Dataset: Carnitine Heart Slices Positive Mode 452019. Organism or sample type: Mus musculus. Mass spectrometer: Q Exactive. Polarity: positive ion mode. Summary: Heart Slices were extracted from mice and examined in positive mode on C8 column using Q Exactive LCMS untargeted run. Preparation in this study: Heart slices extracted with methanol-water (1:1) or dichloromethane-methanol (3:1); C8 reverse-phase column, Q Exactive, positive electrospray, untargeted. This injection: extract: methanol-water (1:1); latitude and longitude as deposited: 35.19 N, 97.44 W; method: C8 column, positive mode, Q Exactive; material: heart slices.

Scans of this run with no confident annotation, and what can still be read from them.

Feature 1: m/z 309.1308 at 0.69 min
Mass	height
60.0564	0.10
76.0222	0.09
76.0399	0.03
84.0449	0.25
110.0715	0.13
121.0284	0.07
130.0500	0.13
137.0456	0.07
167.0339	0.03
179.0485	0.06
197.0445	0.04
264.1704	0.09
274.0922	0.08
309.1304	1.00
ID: Ion formula C14H22NaO6+; adduct and structure open. This ion alone may not settle the call.

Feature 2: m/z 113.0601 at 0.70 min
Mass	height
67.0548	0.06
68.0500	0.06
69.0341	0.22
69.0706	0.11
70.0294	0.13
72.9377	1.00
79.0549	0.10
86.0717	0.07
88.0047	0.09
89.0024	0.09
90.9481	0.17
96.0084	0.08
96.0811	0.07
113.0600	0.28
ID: Ion formula C6H9O2+; adduct and structure open. May be an in-source fragment.

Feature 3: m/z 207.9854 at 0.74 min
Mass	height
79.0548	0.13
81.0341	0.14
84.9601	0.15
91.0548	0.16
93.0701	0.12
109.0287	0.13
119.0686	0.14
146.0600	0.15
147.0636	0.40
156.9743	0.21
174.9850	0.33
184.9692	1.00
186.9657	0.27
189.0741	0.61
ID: Likely inorganic or metal-containing ion. This scan alone may not settle the call.

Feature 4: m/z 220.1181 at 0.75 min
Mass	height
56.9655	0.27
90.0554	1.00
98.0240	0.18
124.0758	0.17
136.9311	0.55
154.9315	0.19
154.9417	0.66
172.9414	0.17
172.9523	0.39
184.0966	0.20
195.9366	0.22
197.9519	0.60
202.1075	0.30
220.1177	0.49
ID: [M+H]+ of C9H17NO5, probably pantothenic acid, CC(C)(CO)C(O)C(=O)NCCC(=O)O. Some main peaks are unassigned, so the spectrum may be mixed.

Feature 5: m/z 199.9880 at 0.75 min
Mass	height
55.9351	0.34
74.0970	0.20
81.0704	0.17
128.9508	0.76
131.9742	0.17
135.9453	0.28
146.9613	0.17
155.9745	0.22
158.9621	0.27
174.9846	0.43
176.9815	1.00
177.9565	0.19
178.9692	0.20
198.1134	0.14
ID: Likely inorganic or metal-containing ion.

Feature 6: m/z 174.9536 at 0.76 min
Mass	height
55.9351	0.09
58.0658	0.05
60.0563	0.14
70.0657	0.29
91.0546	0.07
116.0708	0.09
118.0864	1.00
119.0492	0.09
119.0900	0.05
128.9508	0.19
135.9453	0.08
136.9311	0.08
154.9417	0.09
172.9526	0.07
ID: Likely inorganic or metal-containing ion. This scan alone may not settle the call.

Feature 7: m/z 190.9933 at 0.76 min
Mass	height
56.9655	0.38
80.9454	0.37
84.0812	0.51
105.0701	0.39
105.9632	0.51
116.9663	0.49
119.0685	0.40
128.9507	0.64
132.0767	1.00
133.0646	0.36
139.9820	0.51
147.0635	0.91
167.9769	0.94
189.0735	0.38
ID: Likely inorganic or metal-containing ion. This scan alone may not settle the call.

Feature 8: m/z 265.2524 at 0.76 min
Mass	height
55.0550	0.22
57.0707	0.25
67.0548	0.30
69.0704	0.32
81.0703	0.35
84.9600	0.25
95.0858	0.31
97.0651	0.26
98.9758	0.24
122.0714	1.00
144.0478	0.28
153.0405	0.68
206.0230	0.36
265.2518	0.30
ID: Ion formula C18H33O+; adduct and structure open.
